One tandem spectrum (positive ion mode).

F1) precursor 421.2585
(107.087, 44) "C8H11+"
(117.067, 43)
(129.068, 60) "C10H9+"
(131.082, 54)
(142.074, 45)
(143.085, 79) "C11H11+"
(157.099, 74) "C12H13+"
(159.115, 57) "C12H15+"
(161.095, 53) "C11H13O+"
(171.120, 98)
(175.110, 100) "C12H15O+"
(215.141, 54) "C15H19O+"
(223.144, 48)
(231.179, 51)
(241.160, 87) "C17H21O+"
(259.173, 96)
(265.156, 53)
(319.207, 43)
Annotation?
Best ion formula, uncertain: C24H37O6+. Confidence 0.83. Elutes at 4.0 min.

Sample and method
MS platform: maXis
Sample: run type: standard; dose: 10 µM; extract: methanol
Study: NIH Pharmacologically Active Library
Repository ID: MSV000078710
